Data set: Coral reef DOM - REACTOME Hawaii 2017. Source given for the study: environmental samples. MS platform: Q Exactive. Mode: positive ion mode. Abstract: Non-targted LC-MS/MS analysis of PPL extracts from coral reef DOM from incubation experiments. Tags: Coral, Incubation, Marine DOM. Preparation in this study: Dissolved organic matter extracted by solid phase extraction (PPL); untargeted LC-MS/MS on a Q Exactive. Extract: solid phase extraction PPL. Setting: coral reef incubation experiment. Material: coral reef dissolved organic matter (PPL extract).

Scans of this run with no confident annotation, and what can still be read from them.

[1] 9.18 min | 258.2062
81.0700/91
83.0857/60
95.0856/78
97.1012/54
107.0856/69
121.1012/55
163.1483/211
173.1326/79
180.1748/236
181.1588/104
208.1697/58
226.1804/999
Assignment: Fragments with one fitting formula: 97.1012 C7H13+, 95.0856 C7H11+, 83.0857 C6H11+, 81.0700 C6H9+.

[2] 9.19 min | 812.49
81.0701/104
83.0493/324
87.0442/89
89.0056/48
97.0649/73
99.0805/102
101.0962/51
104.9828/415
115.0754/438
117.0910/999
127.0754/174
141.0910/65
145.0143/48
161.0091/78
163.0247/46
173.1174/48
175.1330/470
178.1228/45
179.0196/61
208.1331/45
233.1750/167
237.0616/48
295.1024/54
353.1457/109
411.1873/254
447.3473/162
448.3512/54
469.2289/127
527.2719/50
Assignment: Fragments with one fitting formula: 127.0754 C7H11O2+, 117.0910 C6H13O2+, 115.0754 C6H11O2+, 101.0962 C6H13O+, 99.0805 C6H11O+, 97.0649 C6H9O+, 87.0442 C4H7O2+, 83.0493 C5H7O+, 81.0701 C6H9+.

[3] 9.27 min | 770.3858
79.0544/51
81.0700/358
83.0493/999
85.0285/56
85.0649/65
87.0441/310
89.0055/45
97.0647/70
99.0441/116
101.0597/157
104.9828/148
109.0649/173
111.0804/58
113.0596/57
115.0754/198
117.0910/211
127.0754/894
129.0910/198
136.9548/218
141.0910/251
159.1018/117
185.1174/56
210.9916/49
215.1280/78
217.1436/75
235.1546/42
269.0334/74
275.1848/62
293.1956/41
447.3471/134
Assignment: Fragments with one fitting formula: 159.1018 C8H15O3+, 141.0910 C8H13O2+, 129.0910 C7H13O2+, 127.0754 C7H11O2+, 117.0910 C6H13O2+, 115.0754 C6H11O2+, 111.0804 C7H11O+, 109.0649 C7H9O+, 101.0597 C5H9O2+, 99.0441 C5H7O2+, 87.0441 C4H7O2+, 85.0649 C5H9O+, 85.0285 C4H5O2+, 83.0493 C5H7O+, 81.0700 C6H9+, 79.0544 C6H7+.

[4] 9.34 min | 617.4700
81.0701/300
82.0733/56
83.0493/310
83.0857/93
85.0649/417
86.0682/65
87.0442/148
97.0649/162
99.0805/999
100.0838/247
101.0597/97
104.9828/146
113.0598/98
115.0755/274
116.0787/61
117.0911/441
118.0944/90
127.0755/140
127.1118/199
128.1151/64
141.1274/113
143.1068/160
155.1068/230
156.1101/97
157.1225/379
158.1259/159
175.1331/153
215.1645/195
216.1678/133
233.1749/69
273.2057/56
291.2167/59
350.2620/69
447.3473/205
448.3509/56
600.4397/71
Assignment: Tentative composition C30H66NO11+. What was isolated is the M+1 isotope of that ion. Confidence 0.57.

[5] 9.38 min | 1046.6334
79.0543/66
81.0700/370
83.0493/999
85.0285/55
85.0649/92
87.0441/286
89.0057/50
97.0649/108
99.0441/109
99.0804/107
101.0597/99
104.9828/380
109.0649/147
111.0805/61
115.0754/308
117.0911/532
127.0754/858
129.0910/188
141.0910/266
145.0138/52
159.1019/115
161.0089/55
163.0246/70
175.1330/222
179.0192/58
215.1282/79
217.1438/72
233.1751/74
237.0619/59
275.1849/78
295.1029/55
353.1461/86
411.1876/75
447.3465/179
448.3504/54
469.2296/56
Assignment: Fragments with one fitting formula: 159.1019 C8H15O3+, 145.0138 C5H5O5+, 127.0754 C7H11O2+, 117.0911 C6H13O2+, 115.0754 C6H11O2+, 111.0805 C7H11O+, 109.0649 C7H9O+, 101.0597 C5H9O2+, 99.0441 C5H7O2+, 97.0649 C6H9O+, 87.0441 C4H7O2+, 85.0649 C5H9O+, 85.0285 C4H5O2+, 83.0493 C5H7O+, 81.0700 C6H9+, 79.0543 C6H7+.

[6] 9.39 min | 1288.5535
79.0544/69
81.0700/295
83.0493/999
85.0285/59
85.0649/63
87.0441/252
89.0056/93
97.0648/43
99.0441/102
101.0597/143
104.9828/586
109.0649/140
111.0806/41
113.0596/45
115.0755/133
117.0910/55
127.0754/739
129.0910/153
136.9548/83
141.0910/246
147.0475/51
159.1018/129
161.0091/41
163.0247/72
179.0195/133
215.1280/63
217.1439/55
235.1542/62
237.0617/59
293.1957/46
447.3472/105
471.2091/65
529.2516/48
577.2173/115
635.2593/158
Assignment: Fragments with one fitting formula: 159.1018 C8H15O3+, 141.0910 C8H13O2+, 129.0910 C7H13O2+, 127.0754 C7H11O2+, 117.0910 C6H13O2+, 115.0755 C6H11O2+, 109.0649 C7H9O+, 101.0597 C5H9O2+, 99.0441 C5H7O2+, 87.0441 C4H7O2+, 85.0649 C5H9O+, 85.0285 C4H5O2+, 83.0493 C5H7O+, 81.0700 C6H9+, 79.0544 C6H7+.

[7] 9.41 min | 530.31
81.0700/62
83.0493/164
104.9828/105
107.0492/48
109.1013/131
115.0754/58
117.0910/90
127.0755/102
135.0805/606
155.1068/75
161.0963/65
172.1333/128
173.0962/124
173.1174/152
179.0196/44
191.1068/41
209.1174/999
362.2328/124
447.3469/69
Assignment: Fragments with one fitting formula: 173.1174 C9H17O3+, 155.1068 C9H15O2+, 135.0805 C9H11O+, 127.0755 C7H11O2+, 117.0910 C6H13O2+, 115.0754 C6H11O2+, 109.1013 C8H13+, 83.0493 C5H7O+, 81.0700 C6H9+.

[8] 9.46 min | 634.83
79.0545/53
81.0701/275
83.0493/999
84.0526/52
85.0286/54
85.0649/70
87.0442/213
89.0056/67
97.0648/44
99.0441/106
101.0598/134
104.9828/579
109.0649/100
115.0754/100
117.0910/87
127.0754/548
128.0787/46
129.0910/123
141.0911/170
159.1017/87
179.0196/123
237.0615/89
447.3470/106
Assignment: Fragments with one fitting formula: 159.1017 C8H15O3+, 141.0911 C8H13O2+, 129.0910 C7H13O2+, 127.0754 C7H11O2+, 117.0910 C6H13O2+, 115.0754 C6H11O2+, 109.0649 C7H9O+, 101.0598 C5H9O2+, 99.0441 C5H7O2+, 87.0442 C4H7O2+, 85.0649 C5H9O+, 85.0286 C4H5O2+, 83.0493 C5H7O+, 81.0701 C6H9+, 79.0545 C6H7+.

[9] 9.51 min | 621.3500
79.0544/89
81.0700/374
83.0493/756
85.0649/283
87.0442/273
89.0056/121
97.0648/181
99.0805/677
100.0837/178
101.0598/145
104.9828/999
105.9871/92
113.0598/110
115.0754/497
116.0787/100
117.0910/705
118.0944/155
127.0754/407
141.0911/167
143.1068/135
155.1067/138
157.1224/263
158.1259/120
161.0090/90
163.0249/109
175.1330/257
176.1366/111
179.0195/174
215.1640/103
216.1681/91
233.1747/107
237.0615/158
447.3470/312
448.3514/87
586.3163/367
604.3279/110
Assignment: Fragments with one fitting formula: 157.1224 C9H17O2+, 155.1067 C9H15O2+, 143.1068 C8H15O2+, 141.0911 C8H13O2+, 127.0754 C7H11O2+, 117.0910 C6H13O2+, 115.0754 C6H11O2+, 113.0598 C6H9O2+, 101.0598 C5H9O2+, 99.0805 C6H11O+, 97.0648 C6H9O+, 87.0442 C4H7O2+, 85.0649 C5H9O+, 83.0493 C5H7O+, 81.0700 C6H9+, 79.0544 C6H7+.

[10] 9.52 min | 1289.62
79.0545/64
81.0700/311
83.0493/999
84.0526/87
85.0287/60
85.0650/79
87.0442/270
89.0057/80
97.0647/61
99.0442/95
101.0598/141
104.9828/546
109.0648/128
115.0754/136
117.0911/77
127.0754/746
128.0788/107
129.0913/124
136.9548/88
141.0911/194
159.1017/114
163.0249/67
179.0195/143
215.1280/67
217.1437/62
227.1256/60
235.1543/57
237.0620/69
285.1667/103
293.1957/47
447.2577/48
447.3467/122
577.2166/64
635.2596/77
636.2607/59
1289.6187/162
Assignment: Fragments with one fitting formula: 159.1017 C8H15O3+, 141.0911 C8H13O2+, 129.0913 C7H13O2+, 127.0754 C7H11O2+, 117.0911 C6H13O2+, 115.0754 C6H11O2+, 101.0598 C5H9O2+, 99.0442 C5H7O2+, 87.0442 C4H7O2+, 85.0650 C5H9O+, 85.0287 C4H5O2+, 83.0493 C5H7O+, 81.0700 C6H9+, 79.0545 C6H7+.

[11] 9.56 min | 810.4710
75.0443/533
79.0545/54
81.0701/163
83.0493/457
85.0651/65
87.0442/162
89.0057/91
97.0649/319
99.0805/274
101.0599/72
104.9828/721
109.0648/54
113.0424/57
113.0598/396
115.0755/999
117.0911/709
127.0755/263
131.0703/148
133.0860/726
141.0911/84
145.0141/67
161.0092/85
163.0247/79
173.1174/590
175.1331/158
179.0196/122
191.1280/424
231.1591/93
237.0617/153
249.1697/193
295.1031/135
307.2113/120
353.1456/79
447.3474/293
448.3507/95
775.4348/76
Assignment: Fragments with one fitting formula: 173.1174 C9H17O3+, 141.0911 C8H13O2+, 133.0860 C6H13O3+, 131.0703 C6H11O3+, 127.0755 C7H11O2+, 117.0911 C6H13O2+, 115.0755 C6H11O2+, 113.0598 C6H9O2+, 109.0648 C7H9O+, 101.0599 C5H9O2+, 99.0805 C6H11O+, 97.0649 C6H9O+, 87.0442 C4H7O2+, 85.0651 C5H9O+, 83.0493 C5H7O+, 81.0701 C6H9+, 79.0545 C6H7+, 75.0443 C3H7O2+. Often a marker: 133.0860 (polyethylene glycol unit); isomers are possible.

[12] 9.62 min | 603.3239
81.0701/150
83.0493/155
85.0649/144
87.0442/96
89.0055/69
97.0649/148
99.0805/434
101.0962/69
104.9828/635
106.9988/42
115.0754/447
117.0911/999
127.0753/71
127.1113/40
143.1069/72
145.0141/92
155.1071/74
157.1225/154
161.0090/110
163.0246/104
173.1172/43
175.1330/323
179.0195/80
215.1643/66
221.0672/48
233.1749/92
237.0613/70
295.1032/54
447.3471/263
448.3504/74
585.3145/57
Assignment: Fragments with one fitting formula: 157.1225 C9H17O2+, 155.1071 C9H15O2+, 143.1069 C8H15O2+, 127.0753 C7H11O2+, 117.0911 C6H13O2+, 115.0754 C6H11O2+, 101.0962 C6H13O+, 99.0805 C6H11O+, 97.0649 C6H9O+, 87.0442 C4H7O2+, 85.0649 C5H9O+, 83.0493 C5H7O+, 81.0701 C6H9+.

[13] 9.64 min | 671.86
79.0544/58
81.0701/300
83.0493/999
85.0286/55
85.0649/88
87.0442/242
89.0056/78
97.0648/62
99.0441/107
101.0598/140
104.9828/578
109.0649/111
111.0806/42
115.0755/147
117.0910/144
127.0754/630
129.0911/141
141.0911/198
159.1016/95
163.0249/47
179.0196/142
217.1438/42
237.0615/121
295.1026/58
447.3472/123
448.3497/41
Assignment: Fragments with one fitting formula: 159.1016 C8H15O3+, 141.0911 C8H13O2+, 129.0911 C7H13O2+, 127.0754 C7H11O2+, 117.0910 C6H13O2+, 115.0755 C6H11O2+, 109.0649 C7H9O+, 101.0598 C5H9O2+, 99.0441 C5H7O2+, 97.0648 C6H9O+, 87.0442 C4H7O2+, 85.0649 C5H9O+, 85.0286 C4H5O2+, 83.0493 C5H7O+, 81.0701 C6H9+, 79.0544 C6H7+.

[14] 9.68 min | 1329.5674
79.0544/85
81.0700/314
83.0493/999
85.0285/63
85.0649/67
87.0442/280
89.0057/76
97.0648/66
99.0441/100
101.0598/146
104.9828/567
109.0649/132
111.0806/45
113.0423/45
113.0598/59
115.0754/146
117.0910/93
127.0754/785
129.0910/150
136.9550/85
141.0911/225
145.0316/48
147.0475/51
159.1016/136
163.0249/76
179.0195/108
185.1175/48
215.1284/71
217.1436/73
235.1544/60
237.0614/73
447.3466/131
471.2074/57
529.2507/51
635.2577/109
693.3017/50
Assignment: Fragments with one fitting formula: 159.1016 C8H15O3+, 141.0911 C8H13O2+, 129.0910 C7H13O2+, 127.0754 C7H11O2+, 117.0910 C6H13O2+, 115.0754 C6H11O2+, 113.0598 C6H9O2+, 109.0649 C7H9O+, 101.0598 C5H9O2+, 99.0441 C5H7O2+, 97.0648 C6H9O+, 87.0442 C4H7O2+, 85.0649 C5H9O+, 85.0285 C4H5O2+, 83.0493 C5H7O+, 81.0700 C6H9+, 79.0544 C6H7+.

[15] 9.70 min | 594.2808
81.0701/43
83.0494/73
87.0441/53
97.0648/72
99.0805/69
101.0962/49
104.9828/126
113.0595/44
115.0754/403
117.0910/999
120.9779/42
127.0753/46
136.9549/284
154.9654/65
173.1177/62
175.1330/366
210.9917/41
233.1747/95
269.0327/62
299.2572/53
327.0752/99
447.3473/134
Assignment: Fragments with one fitting formula: 173.1177 C9H17O3+, 117.0910 C6H13O2+, 115.0754 C6H11O2+, 99.0805 C6H11O+, 97.0648 C6H9O+, 87.0441 C4H7O2+, 83.0494 C5H7O+.

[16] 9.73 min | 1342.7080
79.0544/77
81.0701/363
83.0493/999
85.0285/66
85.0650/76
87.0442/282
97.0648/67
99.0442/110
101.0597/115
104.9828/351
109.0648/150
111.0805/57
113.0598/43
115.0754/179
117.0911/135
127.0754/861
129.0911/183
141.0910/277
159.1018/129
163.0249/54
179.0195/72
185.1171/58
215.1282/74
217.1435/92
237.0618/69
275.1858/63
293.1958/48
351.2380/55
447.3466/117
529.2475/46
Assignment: Fragments with one fitting formula: 159.1018 C8H15O3+, 141.0910 C8H13O2+, 129.0911 C7H13O2+, 127.0754 C7H11O2+, 117.0911 C6H13O2+, 115.0754 C6H11O2+, 111.0805 C7H11O+, 109.0648 C7H9O+, 101.0597 C5H9O2+, 99.0442 C5H7O2+, 97.0648 C6H9O+, 87.0442 C4H7O2+, 85.0650 C5H9O+, 85.0285 C4H5O2+, 83.0493 C5H7O+, 81.0701 C6H9+, 79.0544 C6H7+.
